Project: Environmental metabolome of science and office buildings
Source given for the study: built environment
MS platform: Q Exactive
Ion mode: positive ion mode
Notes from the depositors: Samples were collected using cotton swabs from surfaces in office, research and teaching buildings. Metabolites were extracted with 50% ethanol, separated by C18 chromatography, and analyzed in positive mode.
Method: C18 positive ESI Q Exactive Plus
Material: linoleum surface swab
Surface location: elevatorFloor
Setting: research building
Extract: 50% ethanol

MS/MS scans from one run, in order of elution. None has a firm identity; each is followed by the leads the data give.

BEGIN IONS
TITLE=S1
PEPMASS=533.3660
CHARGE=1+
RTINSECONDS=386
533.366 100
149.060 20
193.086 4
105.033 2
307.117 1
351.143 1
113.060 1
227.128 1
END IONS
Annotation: C26H54NaO9+; most likely C26H54O9 as [M+Na]+. No structure assigned. This ion alone may not settle the call.
Peak formulas, by exact mass: 105.033 C7H5O+; 149.060 C9H9O2+; 193.086 C11H13O3+; 533.366 C26H54NaO9+ (precursor)

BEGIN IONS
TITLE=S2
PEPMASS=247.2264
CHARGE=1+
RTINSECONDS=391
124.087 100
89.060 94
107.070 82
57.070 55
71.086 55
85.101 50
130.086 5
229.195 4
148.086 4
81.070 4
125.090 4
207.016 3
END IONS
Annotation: The ion is C14H31O3+.
Peak formulas, by exact mass: 57.070 C4H9+; 71.086 C5H11+; 85.101 C6H13+; 107.070 C4H11O3+

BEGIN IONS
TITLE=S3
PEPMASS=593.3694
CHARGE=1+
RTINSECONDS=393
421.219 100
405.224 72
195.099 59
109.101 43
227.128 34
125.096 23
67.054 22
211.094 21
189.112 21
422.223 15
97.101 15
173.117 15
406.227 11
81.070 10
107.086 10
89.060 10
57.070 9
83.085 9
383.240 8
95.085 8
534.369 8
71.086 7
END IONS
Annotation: Low-mass fragments fit 173.117 C9H17O3+, 125.096 C8H13O+, 109.101 C8H13+, 107.086 C8H11+, 97.101 C7H13+, 95.085 C7H11+, 89.060 C4H9O2+, 83.085 C6H11+, 81.070 C6H9+, 71.086 C5H11+, 67.054 C5H7+, 57.070 C4H9+.

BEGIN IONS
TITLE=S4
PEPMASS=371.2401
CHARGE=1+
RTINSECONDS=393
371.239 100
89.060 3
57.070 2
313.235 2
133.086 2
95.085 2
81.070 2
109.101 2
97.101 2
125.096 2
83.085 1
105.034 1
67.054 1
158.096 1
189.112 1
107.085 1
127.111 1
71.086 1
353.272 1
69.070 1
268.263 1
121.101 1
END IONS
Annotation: C18H36NaO6+; most likely C18H36O6 as [M+Na]+. No structure assigned.
Peak formulas, by exact mass: 57.070 C4H9+; 67.054 C5H7+; 69.070 C5H9+; 71.086 C5H11+; 81.070 C6H9+; 83.085 C6H11+; 89.060 C4H9O2+; 95.085 C7H11+; 97.101 C7H13+; 105.034 C7H5O+; 107.085 C8H11+; 109.101 C8H13+; 121.101 C9H13+; 125.096 C8H13O+; 127.111 C8H15O+; 133.086 C6H13O3+; 189.112 C9H17O4+; 313.235 C16H34NaO4+ (C2H2O2 lost); 371.239 C18H36NaO6+ (precursor)

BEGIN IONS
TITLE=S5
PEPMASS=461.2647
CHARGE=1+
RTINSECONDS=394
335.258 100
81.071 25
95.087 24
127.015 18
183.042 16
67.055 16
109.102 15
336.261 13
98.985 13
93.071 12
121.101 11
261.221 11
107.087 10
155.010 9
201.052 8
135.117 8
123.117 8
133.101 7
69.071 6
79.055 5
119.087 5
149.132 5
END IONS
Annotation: Tentatively CCC=CCC=CCC=CCCCCCCCC(=O)OCC(O)COP(=O)(O)OCC or a related isomer (C23H41O7P, [M+H]+).
Peak formulas, by exact mass: 121.101 C9H13+; 123.117 C9H15+; 127.015 C2H8O4P+; 133.101 C10H13+; 135.117 C10H15+; 149.132 C11H17+; 155.010 C3H8O5P+; 183.042 C5H12O5P+; 201.052 C5H14O6P+; 261.221 C18H29O+; 335.258 C21H35O3+
Possible structures for C23H41O7P [M+H]+ (probability): 0.43 CCC=CCC=CCC=CCCCCCCCC(=O)OCC(O)COP(=O)(O)OCC; 0.04 CCC=CCC=CCC=CCCCCCCCC(=O)OC(CO)COP(=O)(O)OCC (in silico); 0.53 not listed

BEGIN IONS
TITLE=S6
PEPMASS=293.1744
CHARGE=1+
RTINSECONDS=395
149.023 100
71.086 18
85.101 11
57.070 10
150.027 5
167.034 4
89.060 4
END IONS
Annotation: Tentatively 2-nonoxycarbonylbenzoic acid, CCCCCCCCCOC(=O)c1ccccc1C(=O)O or a related isomer (C17H24O4, [M+H]+). Class: Benzene and substituted derivatives.
Peak formulas, by exact mass: 57.070 C4H9+; 71.086 C5H11+; 85.101 C6H13+; 149.023 C8H5O3+; 167.034 C8H7O4+
Possible structures for C17H24O4 [M+H]+ (probability): 0.18 monoisononyl phthalate, CC(C)CCCCCCOC(=O)c1ccccc1C(=O)O; 0.17 2-nonoxycarbonylbenzoic acid, CCCCCCCCCOC(=O)c1ccccc1C(=O)O; 0.65 not listed

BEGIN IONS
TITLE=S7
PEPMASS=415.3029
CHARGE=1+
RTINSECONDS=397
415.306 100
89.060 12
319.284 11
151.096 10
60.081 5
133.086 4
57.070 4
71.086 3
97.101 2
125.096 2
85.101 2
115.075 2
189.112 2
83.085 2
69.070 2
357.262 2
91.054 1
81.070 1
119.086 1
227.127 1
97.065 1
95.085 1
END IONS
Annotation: Low-mass fragments fit 151.096 C6H15O4+, 133.086 C6H13O3+, 125.096 C8H13O+, 119.086 C9H11+, 115.075 C6H11O2+, 97.101 C7H13+, 97.065 C6H9O+, 95.085 C7H11+, 91.054 C7H7+, 89.060 C4H9O2+, 85.101 C6H13+, 83.085 C6H11+, 81.070 C6H9+, 71.086 C5H11+, 69.070 C5H9+, 60.081 C3H10N+, 57.070 C4H9+.

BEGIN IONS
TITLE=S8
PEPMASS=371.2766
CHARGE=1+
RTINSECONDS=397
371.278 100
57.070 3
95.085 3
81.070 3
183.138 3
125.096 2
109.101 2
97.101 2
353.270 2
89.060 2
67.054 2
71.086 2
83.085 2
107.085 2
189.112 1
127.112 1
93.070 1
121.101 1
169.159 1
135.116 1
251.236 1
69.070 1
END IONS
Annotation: Tentative composition C21H39O5+.
Peak formulas, by exact mass: 57.070 C4H9+; 67.054 C5H7+; 69.070 C5H9+; 71.086 C5H11+; 81.070 C6H9+; 83.085 C6H11+; 93.070 C7H9+; 95.085 C7H11+; 97.101 C7H13+; 107.085 C8H11+; 109.101 C8H13+; 121.101 C9H13+; 125.096 C8H13O+; 127.112 C8H15O+; 135.116 C10H15+; 169.159 C11H21O+; 183.138 C11H19O2+; 189.112 C9H17O4+; 251.236 C17H31O+; 371.278 C21H39O5+ (precursor)

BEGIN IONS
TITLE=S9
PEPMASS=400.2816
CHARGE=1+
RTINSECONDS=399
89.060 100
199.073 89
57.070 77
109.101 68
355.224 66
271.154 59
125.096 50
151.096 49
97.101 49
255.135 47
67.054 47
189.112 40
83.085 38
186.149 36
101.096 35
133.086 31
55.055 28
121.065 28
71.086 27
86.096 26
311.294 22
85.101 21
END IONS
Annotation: Losses from the precursor: C2H7N to 355.224. Low-mass fragments fit 151.096 C6H15O4+, 133.086 C6H13O3+, 125.096 C8H13O+, 121.065 C8H9O+, 109.101 C8H13+, 101.096 C6H13O+, 97.101 C7H13+, 89.060 C4H9O2+, 86.096 C5H12N+, 85.101 C6H13+, 83.085 C6H11+, 71.086 C5H11+, 67.054 C5H7+, 57.070 C4H9+, 55.055 C4H7+.

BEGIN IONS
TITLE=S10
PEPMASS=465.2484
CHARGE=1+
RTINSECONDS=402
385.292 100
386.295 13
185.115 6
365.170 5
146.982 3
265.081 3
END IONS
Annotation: C20H42NaO8S+; most likely C20H42O8S as [M+Na]+. No structure assigned. A better scan would help confirm this.
Peak formulas, by exact mass: 185.115 C8H18NaO3+; 385.292 C20H42NaO5+ (SO3 lost)
Possible structures for C20H42O8S [M+Na]+ (probability): 0.17 CCCCCCCCCCCCOCCOCCOCCOCCOS(=O)(=O)O; 0.83 not listed

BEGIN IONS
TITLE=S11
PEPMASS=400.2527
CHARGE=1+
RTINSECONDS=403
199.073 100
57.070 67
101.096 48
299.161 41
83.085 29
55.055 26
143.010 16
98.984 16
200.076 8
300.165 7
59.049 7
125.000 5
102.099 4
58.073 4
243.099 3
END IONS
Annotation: [M+H]+ of C18H39O7P; best candidate, uncertain: Tri(butoxyethyl)phosphate, CCCCOCCOP(=O)(OCCOCCCC)OCCOCCCC. The selected precursor is its M+1 isotope peak.

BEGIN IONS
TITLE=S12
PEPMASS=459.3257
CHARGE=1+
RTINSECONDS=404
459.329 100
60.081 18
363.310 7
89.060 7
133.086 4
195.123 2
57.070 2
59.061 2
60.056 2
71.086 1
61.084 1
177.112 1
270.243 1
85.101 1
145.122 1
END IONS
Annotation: Low-mass fragments fit 133.086 C6H13O3+, 89.060 C4H9O2+, 71.086 C5H11+, 60.081 C3H10N+, 59.061 C2H7N2+, 57.070 C4H9+.

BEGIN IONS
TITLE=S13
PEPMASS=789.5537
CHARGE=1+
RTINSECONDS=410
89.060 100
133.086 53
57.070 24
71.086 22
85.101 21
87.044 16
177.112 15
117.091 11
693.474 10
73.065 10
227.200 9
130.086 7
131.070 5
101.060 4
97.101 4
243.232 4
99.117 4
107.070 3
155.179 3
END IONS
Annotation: Tentatively CCCCCCCCCCCOCCOCCOCCOCCOCCOCCOCCOCCOCCOCCOCCOCCOCCOCCO or a related isomer (C39H80O15, [M+H]+).
Peak formulas, by exact mass: 57.070 C4H9+; 71.086 C5H11+; 73.065 C4H9O+; 85.101 C6H13+; 87.044 C4H7O2+; 89.060 C4H9O2+; 117.091 C6H13O2+; 131.070 C6H11O3+; 133.086 C6H13O3+; 177.112 C8H17O4+; 227.200 C14H27O2+
Possible structures for C39H80O15 [M+H]+ (probability): 0.34 CCCCCCCCCCCOCCOCCOCCOCCOCCOCCOCCOCCOCCOCCOCCOCCOCCOCCO; 0.66 not listed

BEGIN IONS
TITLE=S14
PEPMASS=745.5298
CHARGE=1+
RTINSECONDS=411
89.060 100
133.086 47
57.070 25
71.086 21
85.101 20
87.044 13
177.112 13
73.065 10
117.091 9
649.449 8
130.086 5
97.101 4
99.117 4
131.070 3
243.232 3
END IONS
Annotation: Tentative composition C37H77O14+. This ion alone may not settle the call.
Peak formulas, by exact mass: 57.070 C4H9+; 71.086 C5H11+; 73.065 C4H9O+; 85.101 C6H13+; 87.044 C4H7O2+; 89.060 C4H9O2+; 117.091 C6H13O2+; 133.086 C6H13O3+; 177.112 C8H17O4+

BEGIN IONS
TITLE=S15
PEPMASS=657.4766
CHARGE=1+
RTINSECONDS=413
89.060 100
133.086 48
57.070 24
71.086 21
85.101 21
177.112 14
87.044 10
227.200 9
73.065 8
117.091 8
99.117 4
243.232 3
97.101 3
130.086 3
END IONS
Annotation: Tentatively CCCCCCCCCCCOCCOCCOCCOCCOCCOCCOCCOCCOCCOCCOCCO or a related isomer (C33H68O12, [M+H]+).
Peak formulas, by exact mass: 57.070 C4H9+; 71.086 C5H11+; 73.065 C4H9O+; 85.101 C6H13+; 87.044 C4H7O2+; 89.060 C4H9O2+; 117.091 C6H13O2+; 133.086 C6H13O3+; 177.112 C8H17O4+; 227.200 C14H27O2+
Possible structures for C33H68O12 [M+H]+ (probability): 0.51 CCCCCCCCCCCOCCOCCOCCOCCOCCOCCOCCOCCOCCOCCOCCO; 0.49 not listed

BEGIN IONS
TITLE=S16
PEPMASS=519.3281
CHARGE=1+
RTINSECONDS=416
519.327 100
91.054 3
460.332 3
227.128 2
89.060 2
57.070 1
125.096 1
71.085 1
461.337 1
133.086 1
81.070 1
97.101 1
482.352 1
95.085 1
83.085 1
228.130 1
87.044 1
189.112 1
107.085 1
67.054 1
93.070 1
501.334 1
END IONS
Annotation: Tentative composition C25H52KO8+. This ion alone may not settle the call.
Peak formulas, by exact mass: 57.070 C4H9+; 67.054 C5H7+; 71.085 C5H11+; 81.070 C6H9+; 83.085 C6H11+; 87.044 C4H7O2+; 89.060 C4H9O2+; 91.054 C7H7+; 93.070 C7H9+; 95.085 C7H11+; 97.101 C7H13+; 107.085 C8H11+; 125.096 C8H13O+; 133.086 C6H13O3+; 189.112 C9H17O4+; 227.128 C12H19O4+; 519.327 C25H52KO8+ (precursor)

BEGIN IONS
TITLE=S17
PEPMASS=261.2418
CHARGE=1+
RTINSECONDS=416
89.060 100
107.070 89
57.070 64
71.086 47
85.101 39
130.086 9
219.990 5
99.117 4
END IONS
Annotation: [M+H]+ of C15H32O3; probably 2-(2-undecoxyethoxy)ethanol, CCCCCCCCCCCOCCOCCO or a near isomer. Class: Organooxygen compounds.
Peak formulas, by exact mass: 57.070 C4H9+; 71.086 C5H11+; 85.101 C6H13+; 107.070 C4H11O3+
Possible structures for C15H32O3 [M+H]+ (probability): 0.74 2-(2-undecoxyethoxy)ethanol, CCCCCCCCCCCOCCOCCO; 0.26 not listed

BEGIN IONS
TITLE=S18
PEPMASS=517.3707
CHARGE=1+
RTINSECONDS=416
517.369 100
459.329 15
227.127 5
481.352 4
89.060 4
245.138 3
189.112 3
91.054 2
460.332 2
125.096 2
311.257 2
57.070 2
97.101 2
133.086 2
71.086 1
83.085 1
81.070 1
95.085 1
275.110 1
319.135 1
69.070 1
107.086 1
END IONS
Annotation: Tentative formulas, best first: C26H54NaO8+ 0.17. Low-mass fragments fit 133.086 C6H13O3+, 125.096 C8H13O+, 107.086 C8H11+, 97.101 C7H13+, 95.085 C7H11+, 91.054 C7H7+, 89.060 C4H9O2+, 83.085 C6H11+, 81.070 C6H9+, 71.086 C5H11+, 69.070 C5H9+, 57.070 C4H9+.

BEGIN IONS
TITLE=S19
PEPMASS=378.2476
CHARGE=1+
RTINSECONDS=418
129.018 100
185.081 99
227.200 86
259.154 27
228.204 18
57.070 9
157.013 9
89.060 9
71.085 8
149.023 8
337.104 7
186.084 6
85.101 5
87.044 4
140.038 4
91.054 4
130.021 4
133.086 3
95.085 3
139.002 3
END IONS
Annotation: [M+NH4]+ of C18H32O7; probably Tributyl citrate, CCCCOC(=O)CC(O)(CC(=O)OCCCC)C(=O)OCCCC or a near isomer. A better scan would help confirm this.
Peak formulas, by exact mass: 57.070 C4H9+; 71.085 C5H11+; 85.101 C6H13+; 87.044 C4H7O2+; 89.060 C4H9O2+; 129.018 C5H5O4+; 149.023 C8H5O3+; 157.013 C6H5O5+; 185.081 C9H13O4+; 227.200 C14H27O2+; 259.154 C13H23O5+
Possible structures for C18H32O7 [M+NH4]+ (probability): 0.47 Tributyl citrate, CCCCOC(=O)CC(O)(CC(=O)OCCCC)C(=O)OCCCC; 0.08 tris(2-methylpropyl) 2-hydroxypropane-1,2,3-tricarboxylate, CC(C)COC(=O)CC(O)(CC(=O)OCC(C)C)C(=O)OCC(C)C; 0.03 CCCCOC(=O)CC(O)(CC(=O)OCC(C)C)C(=O)OCC(C)C; 0.42 not listed

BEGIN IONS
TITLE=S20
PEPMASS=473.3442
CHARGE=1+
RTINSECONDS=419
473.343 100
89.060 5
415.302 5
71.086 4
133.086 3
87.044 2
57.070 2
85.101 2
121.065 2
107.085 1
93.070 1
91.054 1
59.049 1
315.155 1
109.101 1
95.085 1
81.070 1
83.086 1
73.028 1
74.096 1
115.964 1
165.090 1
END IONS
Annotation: C24H50NaO7+; most likely C24H50O7 as [M+Na]+. No structure assigned. This ion alone may not settle the call.
Peak formulas, by exact mass: 57.070 C4H9+; 59.049 C3H7O+; 71.086 C5H11+; 73.028 C3H5O2+; 81.070 C6H9+; 83.086 C6H11+; 85.101 C6H13+; 87.044 C4H7O2+; 91.054 C7H7+; 93.070 C7H9+; 95.085 C7H11+; 107.085 C8H11+; 109.101 C8H13+; 121.065 C8H9O+; 165.090 C10H13O2+; 415.302 C21H44NaO6+ (C3H6O lost); 473.343 C24H50NaO7+ (precursor)

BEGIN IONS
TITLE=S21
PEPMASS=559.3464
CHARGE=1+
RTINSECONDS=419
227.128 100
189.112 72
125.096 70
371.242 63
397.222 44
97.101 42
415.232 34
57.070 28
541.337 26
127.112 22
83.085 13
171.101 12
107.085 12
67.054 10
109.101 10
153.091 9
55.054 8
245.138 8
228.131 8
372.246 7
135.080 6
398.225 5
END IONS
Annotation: Tentative composition C29H51O10+.
Peak formulas, by exact mass: 55.054 C4H7+; 57.070 C4H9+; 67.054 C5H7+; 83.085 C6H11+; 97.101 C7H13+; 107.085 C8H11+; 109.101 C8H13+; 125.096 C8H13O+; 127.112 C8H15O+; 135.080 C9H11O+; 153.091 C9H13O2+; 171.101 C9H15O3+; 189.112 C9H17O4+; 227.128 C12H19O4+; 245.138 C12H21O5+; 371.242 C20H35O6+; 397.222 C21H33O7+; 415.232 C21H35O8+; 541.337 C29H49O9+ (H2O lost)

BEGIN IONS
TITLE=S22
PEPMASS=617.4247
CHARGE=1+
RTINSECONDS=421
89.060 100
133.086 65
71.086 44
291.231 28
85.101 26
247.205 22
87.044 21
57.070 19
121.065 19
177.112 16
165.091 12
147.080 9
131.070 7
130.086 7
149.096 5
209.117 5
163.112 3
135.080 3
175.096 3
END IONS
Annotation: [M+H]+ of C33H60O10, probably Nonoxynol-9, CCCCCCCCCc1ccc(OCCOCCOCCOCCOCCOCCOCCOCCOCCO)cc1.
Peak formulas, by exact mass: 57.070 C4H9+ (*CCCC); 71.086 C5H11+ (*CCCCC); 85.101 C6H13+ (*CCCCCC); 87.044 C4H7O2+; 89.060 C4H9O2+ (*CCOCCO); 121.065 C8H9O+; 131.070 C6H11O3+; 133.086 C6H13O3+ (*CCOCCOCCO); 147.080 C10H11O+; 149.096 C10H13O+; 165.091 C10H13O2+; 177.112 C8H17O4+ (*CCOCCOCCOCCO); 209.117 C12H17O3+; 247.205 C17H27O+ (*CCOc1ccc(CCCCCCCCC)cc1); 291.231 C19H31O2+ (*CCOCCOc1ccc(CCCCCCCCC)cc1)
Possible structures for C33H60O10 [M+H]+ (probability): 0.74 Nonoxynol-9, CCCCCCCCCc1ccc(OCCOCCOCCOCCOCCOCCOCCOCCOCCO)cc1; 0.04 CCC(C)CC(C)(CC)c1ccc(OCCOCCOCCOCCOCCOCCOCCOCCOCCO)cc1; 0.22 not listed
